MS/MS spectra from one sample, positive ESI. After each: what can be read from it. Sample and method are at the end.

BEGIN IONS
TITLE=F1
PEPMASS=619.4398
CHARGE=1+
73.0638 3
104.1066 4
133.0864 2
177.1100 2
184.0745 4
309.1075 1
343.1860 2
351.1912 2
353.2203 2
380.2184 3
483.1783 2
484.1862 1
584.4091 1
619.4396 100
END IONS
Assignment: Low-mass fragments fit 133.0864 C6H13O3+, 104.1066 C5H14NO+. Often a marker: 133.0864 (polyethylene glycol unit), 104.1066 (choline); isomers are possible. RT = 5.3 min

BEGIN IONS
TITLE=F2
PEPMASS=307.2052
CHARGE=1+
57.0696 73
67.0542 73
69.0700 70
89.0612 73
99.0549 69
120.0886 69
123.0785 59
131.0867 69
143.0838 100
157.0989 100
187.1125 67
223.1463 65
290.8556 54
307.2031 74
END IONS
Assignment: Low-mass fragments fit 99.0549 C4H7N2O+, 69.0700 C5H9+, 67.0542 C5H7+, 57.0696 C4H9+. RT = 5.7 min

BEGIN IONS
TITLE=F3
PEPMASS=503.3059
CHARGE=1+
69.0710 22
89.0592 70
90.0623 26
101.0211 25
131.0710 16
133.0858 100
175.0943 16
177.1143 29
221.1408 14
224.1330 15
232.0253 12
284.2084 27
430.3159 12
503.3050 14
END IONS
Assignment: Likely undecaethylene glycol, OCCOCCOCCOCCOCCOCCOCCOCCOCCOCCOCCO (C22H46O12, [M+H]+). RT = 5.9 min

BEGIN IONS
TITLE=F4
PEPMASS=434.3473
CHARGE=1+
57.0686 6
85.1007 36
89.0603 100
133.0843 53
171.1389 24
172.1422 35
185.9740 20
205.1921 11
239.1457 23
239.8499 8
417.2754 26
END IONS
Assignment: Best ion formula, uncertain: C23H48NO6+. RT = 6.8 min

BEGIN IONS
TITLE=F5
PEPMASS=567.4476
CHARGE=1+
57.0702 8 C4H9+
71.0851 13 C5H11+
89.0596 100 C4H9O2+
133.0977 18
162.9453 13
184.0687 4
194.1599 17
205.0775 6
270.2210 10
274.2573 10
END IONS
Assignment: Best ion formula, uncertain: C30H63O9+. RT = 6.1 min.
Chance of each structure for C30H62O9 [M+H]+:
  CCCCCCCCCCCCCCOCCOCCOCCOCCOCCOCCOCCOCCO, p=0.30
  something else, p=0.70

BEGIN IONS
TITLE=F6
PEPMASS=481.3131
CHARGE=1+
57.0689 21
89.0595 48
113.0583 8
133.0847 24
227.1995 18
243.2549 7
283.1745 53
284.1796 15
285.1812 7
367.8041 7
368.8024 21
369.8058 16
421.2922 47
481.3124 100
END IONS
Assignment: Losses from the precursor: C2H4O2 to 421.2922. Low-mass fragments fit 89.0595 C4H9O2+. Often a marker: 89.0595 (polyethylene glycol unit); isomers are possible. RT = 6.8 min

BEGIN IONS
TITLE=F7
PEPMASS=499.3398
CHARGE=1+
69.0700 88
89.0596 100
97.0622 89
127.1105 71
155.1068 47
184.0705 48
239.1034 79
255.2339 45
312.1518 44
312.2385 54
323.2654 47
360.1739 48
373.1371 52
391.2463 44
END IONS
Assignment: Low-mass fragments fit 155.1068 C9H15O2+, 89.0596 C4H9O2+, 69.0700 C5H9+. Often a marker: 89.0596 (polyethylene glycol unit); isomers are possible. RT = 6.7 min

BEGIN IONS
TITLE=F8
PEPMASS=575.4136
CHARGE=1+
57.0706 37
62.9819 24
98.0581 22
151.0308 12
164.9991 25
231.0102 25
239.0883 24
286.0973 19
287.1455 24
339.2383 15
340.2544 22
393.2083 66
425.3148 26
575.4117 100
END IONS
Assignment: Best ion formula, uncertain: C29H60NaO9+. This ion alone may not settle the call. RT = 5.3 min

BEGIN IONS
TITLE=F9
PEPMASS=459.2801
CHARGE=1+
73.0456 12
73.0642 11 C4H9O+
74.0676 6
87.0442 23 C4H7O2+
89.0598 100 C4H9O2+ (piece *CCOCCO)
90.0660 7
131.0845 16 C10H11+
133.0621 16
133.0834 6
136.0763 15
149.0930 12
151.0949 7
261.9556 8
374.2826 10
END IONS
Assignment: Likely decaethylene glycol, OCCOCCOCCOCCOCCOCCOCCOCCOCCOCCO (C20H42O11, [M+H]+). RT = 6.0 min.
Chance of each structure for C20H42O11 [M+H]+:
  decaethylene glycol, OCCOCCOCCOCCOCCOCCOCCOCCOCCOCCO, p=0.83
  something else, p=0.17

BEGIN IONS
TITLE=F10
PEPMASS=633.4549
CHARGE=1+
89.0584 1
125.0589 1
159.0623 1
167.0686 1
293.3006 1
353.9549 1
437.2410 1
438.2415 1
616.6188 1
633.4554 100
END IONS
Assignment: The ion is C32H66NaO10+. This ion alone may not settle the call. RT = 6.0 min

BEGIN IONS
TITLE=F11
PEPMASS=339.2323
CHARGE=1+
79.0533 40 C6H7+
91.0549 100 C7H7+
93.0699 26 C7H9+
95.0484 41 C6H7O+
105.0706 25 C8H9+
115.0521 25
128.0612 84 C10H8+•
129.0691 31 C10H9+
141.0699 97 C11H9+ (C12H22O2 lost)
155.0851 26 C12H11+ (C11H20O2 lost)
165.0692 47 C13H9+ (C10H22O2 lost)
166.0727 30
179.0814 30
203.0831 36
END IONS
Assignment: Best ion formula, uncertain: C23H31O2+. RT = 5.8 min

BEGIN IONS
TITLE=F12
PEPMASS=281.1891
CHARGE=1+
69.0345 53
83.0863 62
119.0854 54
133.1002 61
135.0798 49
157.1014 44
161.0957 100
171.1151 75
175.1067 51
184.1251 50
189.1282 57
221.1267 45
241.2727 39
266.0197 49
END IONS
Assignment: Best ion formula, uncertain: C20H25O+. RT = 5.6 min

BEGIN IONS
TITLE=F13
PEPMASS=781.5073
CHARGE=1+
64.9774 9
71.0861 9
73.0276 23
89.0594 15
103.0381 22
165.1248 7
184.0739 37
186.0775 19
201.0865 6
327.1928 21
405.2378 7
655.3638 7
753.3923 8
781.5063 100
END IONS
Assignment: Low-mass fragments fit 103.0381 C4H7O3+, 89.0594 C4H9O2+, 73.0276 C3H5O2+, 71.0861 C5H11+. Often a marker: 89.0594 (polyethylene glycol unit); isomers are possible. RT = 5.9 min

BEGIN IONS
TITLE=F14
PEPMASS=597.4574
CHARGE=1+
89.0599 100 C4H9O2+
97.1010 6 C7H13+
127.1463 6
133.0856 55 C6H13O3+
134.0884 7
177.1107 31
178.1157 6
213.2191 5
221.1391 7 C10H21O5+
257.2467 7 C16H33O2+
301.2714 14
371.2260 7 C16H35O9+
415.2540 6 C18H39O10+ (C13H26 lost)
583.4396 14 C30H63O10+ (CH2 lost)
END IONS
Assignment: Ion C31H65O10+, likely [M+H]+ of C31H64O10; structure open. RT = 5.2 min.
Chance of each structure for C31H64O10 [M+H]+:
  CCCCCCCCCCCCCOCCOCCOCCOCCOCCOCCOCCOCCOCCO, p=0.15
  something else, p=0.85

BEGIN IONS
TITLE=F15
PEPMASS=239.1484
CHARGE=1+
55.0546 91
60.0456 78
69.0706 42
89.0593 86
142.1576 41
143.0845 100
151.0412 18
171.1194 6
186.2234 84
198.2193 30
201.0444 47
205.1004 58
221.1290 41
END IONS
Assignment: Low-mass fragments fit 89.0593 C4H9O2+, 69.0706 C5H9+, 55.0546 C4H7+. Often a marker: 89.0593 (polyethylene glycol unit); isomers are possible. RT = 6.3 min

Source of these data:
Source: Tunicata
Acquired on: 6545 Q-TOF LC/MS
Preparation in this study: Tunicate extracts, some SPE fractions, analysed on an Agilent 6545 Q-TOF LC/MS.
Method: Agilent 6545 Q-TOF LC/MS
Material: tunicate
Title: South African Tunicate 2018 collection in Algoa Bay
Tags: tunicate, Didemnum, lissoclinum, Proteobacteria, Natural Product, South African
MassIVE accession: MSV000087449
